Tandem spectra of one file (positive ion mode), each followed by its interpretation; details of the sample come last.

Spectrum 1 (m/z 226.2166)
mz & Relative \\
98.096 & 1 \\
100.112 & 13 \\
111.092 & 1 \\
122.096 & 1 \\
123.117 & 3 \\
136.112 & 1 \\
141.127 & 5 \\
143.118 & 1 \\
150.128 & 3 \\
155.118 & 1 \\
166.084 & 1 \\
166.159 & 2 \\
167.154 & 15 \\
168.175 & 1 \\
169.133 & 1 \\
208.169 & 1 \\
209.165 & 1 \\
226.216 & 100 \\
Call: Best ion formula, uncertain: C14H28NO+. The call may need more than this one scan. Elutes at 44.0 min.
Peaks:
- 100.112: C6H14N+
- 122.096: C8H12N+
- 123.117: C9H15+
- 141.127: C9H17O+
- 166.159: C11H20N+
- 226.216: C14H28NO+ precursor

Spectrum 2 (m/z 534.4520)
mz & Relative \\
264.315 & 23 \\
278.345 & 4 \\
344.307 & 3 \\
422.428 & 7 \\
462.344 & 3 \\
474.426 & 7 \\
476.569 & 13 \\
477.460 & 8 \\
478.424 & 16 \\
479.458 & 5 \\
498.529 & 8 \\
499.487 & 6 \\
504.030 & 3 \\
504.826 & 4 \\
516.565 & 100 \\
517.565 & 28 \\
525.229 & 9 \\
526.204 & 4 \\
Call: Best ion formula, uncertain: C33H60NO4+. This scan alone may not settle the call. Elutes at 44.3 min.

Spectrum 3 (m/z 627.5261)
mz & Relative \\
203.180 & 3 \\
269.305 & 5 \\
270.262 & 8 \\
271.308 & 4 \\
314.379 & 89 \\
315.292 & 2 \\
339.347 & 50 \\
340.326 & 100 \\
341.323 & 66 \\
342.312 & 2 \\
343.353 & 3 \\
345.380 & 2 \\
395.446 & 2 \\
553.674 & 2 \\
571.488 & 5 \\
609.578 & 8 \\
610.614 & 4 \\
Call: Best ion formula, uncertain: C41H69O4+. What was isolated is the M+2 isotope of that ion. Elutes at 45.8 min.

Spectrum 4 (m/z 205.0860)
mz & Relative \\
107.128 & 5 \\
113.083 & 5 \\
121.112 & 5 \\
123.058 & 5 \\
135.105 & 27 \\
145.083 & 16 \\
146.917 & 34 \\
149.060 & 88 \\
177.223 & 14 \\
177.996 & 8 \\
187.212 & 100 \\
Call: Ion formula C12H13O3+; adduct and structure open. This scan alone may not settle the call. Much of the strong signal is not assigned to this ion. Elutes at 44.4 min.

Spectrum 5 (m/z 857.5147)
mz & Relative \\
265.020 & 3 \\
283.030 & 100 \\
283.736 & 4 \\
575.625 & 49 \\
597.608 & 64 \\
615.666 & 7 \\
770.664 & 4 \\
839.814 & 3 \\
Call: Best ion formula, uncertain: C43H79NaO13P+. This scan alone may not settle the call. Much of the strong signal is not assigned to this ion. Elutes at 44.2 min.

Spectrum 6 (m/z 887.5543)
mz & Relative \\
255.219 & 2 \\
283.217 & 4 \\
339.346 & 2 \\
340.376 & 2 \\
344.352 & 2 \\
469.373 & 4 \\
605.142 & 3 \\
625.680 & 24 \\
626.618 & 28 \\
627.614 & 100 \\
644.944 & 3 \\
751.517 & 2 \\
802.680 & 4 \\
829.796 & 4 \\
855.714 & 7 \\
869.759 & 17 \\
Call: Best ion formula, uncertain: C47H82O13P+. What was isolated is the M+2 isotope of that ion. Elutes at 46.0 min.

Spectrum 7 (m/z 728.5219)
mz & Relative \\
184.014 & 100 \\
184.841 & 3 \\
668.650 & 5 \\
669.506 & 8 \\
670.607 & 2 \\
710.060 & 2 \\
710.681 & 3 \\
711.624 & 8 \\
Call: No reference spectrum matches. Tentative formulas, best first: C40H75NO8P+ 0.18. Elutes at 45.3 min.

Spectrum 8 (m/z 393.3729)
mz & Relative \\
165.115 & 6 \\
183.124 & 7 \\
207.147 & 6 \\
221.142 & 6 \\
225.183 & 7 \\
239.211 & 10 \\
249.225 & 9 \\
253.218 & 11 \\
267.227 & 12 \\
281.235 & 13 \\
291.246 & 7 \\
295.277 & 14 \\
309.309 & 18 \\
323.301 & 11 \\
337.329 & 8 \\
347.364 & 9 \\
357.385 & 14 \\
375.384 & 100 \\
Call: Best ion formula, uncertain: C26H49O2+. This scan alone may not settle the call. Much of the strong signal is not assigned to this ion. Elutes at 44.9 min.

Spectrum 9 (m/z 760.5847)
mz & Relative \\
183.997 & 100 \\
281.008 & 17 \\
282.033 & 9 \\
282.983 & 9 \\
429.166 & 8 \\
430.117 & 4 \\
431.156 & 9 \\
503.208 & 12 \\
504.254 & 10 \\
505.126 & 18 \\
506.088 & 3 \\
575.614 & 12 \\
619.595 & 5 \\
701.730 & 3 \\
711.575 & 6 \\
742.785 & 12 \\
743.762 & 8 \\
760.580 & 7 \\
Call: Best ion formula, uncertain: C42H83NO8P+. This scan alone may not settle the call. Much of the strong signal is not assigned to this ion. Elutes at 43.7 min.

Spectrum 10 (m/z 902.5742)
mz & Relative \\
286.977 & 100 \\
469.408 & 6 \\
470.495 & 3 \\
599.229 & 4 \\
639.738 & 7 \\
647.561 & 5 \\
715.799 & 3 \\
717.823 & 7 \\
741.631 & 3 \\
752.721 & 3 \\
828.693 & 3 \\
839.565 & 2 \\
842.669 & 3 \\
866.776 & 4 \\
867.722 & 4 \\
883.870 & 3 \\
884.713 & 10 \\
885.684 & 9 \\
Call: Best ion formula, uncertain: C47H85NO13P+. This scan alone may not settle the call. Elutes at 45.4 min.

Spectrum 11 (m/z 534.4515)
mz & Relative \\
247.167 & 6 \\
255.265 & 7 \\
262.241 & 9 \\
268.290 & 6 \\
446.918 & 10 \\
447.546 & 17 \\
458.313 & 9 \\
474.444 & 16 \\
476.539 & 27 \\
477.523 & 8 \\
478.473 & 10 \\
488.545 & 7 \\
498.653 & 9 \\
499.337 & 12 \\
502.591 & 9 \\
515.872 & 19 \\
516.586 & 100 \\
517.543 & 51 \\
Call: Best ion formula, uncertain: C33H60NO4+. This scan alone may not settle the call. Elutes at 45.4 min.

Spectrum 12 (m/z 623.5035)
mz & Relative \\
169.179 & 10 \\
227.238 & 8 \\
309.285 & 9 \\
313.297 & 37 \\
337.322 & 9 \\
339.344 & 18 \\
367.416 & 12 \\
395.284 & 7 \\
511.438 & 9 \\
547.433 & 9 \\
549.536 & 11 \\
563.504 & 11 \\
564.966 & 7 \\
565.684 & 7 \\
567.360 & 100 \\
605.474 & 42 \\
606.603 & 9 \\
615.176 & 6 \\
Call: Ion formula C41H67O4+; adduct and structure open. This scan alone may not settle the call. Much of the strong signal is not assigned to this ion. Elutes at 44.4 min.

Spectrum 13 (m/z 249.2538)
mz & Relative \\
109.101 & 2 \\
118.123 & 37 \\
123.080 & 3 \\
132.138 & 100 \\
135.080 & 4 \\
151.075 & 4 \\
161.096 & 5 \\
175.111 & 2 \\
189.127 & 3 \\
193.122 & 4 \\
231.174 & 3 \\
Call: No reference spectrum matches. No confident formula. By mass alone: 132.138 C7H18NO+, 118.123 C6H16NO+. Elutes at 43.9 min.

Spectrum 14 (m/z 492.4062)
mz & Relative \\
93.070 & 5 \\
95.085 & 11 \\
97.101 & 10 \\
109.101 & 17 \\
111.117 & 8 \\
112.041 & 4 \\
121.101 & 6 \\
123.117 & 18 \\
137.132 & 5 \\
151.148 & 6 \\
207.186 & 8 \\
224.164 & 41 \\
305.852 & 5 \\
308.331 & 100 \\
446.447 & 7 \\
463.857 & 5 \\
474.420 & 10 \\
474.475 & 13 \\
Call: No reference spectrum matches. Tentative formulas, best first: C30H54NO4+ 0.52. If right, neutral C30H53NO4, [M+H]+. Under C30H54NO4+: assigned ions: 308.331 C21H42N+, 224.164 C13H22NO2+, 151.148 C11H19+, 137.132 C10H17+, 123.117 C9H15+, 121.101 C9H13+, 111.117 C8H15+, 109.101 C8H13+, 97.101 C7H13+, 95.085 C7H11+, 93.070 C7H9+. Elutes at 45.7 min.

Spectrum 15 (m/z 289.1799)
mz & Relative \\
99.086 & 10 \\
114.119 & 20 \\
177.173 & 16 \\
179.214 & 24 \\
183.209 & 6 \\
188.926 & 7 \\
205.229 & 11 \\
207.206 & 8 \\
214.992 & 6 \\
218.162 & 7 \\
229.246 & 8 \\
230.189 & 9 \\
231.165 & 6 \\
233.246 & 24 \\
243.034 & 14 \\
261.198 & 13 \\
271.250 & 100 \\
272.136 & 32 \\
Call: Best ion formula, uncertain: C18H25O3+. This scan alone may not settle the call. Much of the strong signal is not assigned to this ion. Elutes at 45.5 min.

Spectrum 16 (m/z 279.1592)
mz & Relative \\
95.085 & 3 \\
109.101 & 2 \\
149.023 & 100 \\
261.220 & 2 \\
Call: Tentatively Dibutyl phthalate, CCCCOC(=O)c1ccccc1C(=O)OCCCC or a related isomer (C16H22O4, [M+H]+). Class: Benzene and substituted derivatives. Elutes at 45.5 min.
Peaks:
- 149.023: C8H5O3+
Possible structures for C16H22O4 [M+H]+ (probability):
- 52% Dibutyl phthalate, CCCCOC(=O)c1ccccc1C(=O)OCCCC
- 7% Diisobutyl phthalate, CC(C)COC(=O)c1ccccc1C(=O)OCC(C)C
- 5% MEHP, CCCCC(CC)COC(=O)c1ccccc1C(=O)O
- 36% other

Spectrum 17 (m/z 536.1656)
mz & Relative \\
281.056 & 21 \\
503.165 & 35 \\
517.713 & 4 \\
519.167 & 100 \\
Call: Reads as siloxane background ion. This scan alone may not settle the call. Elutes at 44.1 min.

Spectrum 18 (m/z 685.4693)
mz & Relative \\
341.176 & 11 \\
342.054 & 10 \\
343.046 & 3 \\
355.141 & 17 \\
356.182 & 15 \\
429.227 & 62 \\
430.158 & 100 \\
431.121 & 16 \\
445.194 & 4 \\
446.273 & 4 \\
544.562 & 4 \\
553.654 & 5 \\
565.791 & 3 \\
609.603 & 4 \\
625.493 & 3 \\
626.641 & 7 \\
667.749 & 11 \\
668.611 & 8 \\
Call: Best ion formula, uncertain: C41H65O8+. Elutes at 43.8 min.

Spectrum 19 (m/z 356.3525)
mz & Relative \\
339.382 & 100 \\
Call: Ion formula C22H46NO2+; adduct and structure open. Much of the strong signal is not assigned to this ion. Elutes at 44.6 min.

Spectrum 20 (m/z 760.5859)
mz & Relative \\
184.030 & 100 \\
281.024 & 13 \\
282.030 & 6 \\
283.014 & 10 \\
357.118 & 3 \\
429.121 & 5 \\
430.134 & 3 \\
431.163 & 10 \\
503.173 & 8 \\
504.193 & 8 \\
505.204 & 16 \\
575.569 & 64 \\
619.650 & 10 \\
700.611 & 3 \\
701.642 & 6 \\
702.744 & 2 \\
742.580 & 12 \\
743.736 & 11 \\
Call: Ion formula C42H83NO8P+; adduct and structure open. Elutes at 45.1 min.

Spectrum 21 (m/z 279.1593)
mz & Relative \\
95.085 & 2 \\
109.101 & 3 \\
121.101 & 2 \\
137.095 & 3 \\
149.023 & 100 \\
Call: Tentatively Dibutyl phthalate, CCCCOC(=O)c1ccccc1C(=O)OCCCC or a related isomer (C16H22O4, [M+H]+). Class: Benzene and substituted derivatives. Elutes at 44.4 min.
Peaks:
- 149.023: C8H5O3+
Possible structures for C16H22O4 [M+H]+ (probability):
- 51% Dibutyl phthalate, CCCCOC(=O)c1ccccc1C(=O)OCCCC
- 7% Diisobutyl phthalate, CC(C)COC(=O)c1ccccc1C(=O)OCC(C)C
- 5% MEHP, CCCCC(CC)COC(=O)c1ccccc1C(=O)O
- 37% other

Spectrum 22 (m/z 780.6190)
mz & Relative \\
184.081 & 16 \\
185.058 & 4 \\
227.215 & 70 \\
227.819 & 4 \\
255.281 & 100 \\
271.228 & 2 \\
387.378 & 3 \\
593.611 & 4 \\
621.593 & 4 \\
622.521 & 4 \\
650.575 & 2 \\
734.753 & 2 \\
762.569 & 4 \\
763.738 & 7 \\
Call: Ion formula C42H86NO11+; adduct and structure open. This scan alone may not settle the call. Much of the strong signal is not assigned to this ion. Elutes at 46.0 min.

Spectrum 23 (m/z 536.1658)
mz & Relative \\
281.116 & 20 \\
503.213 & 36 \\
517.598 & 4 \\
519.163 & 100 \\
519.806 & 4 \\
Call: Reads as siloxane background ion. This scan alone may not settle the call. Elutes at 45.2 min.

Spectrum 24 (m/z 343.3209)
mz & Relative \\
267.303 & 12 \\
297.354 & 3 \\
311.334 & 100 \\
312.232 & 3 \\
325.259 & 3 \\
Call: Best ion formula, uncertain: C21H43O3+. Much of the strong signal is not assigned to this ion. Elutes at 43.5 min.

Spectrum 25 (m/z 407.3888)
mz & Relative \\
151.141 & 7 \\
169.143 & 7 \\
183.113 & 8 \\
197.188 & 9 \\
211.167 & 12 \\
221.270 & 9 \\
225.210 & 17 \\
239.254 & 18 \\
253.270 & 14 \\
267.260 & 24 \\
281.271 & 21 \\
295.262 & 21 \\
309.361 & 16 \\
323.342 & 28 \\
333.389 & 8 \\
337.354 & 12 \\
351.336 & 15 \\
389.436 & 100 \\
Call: Ion formula C27H51O2+; adduct and structure open. This scan alone may not settle the call. Much of the strong signal is not assigned to this ion. Elutes at 46.1 min.

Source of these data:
Source: Homo sapiens
Mass spectrometer: LTQ Orbitrap Velos
Sample metadata: method: lipidomics LC-MS/MS, HSST3 column, positive mode; treatment: mock infection (control); time: 36 h; material: primary lung fibroblasts
Study: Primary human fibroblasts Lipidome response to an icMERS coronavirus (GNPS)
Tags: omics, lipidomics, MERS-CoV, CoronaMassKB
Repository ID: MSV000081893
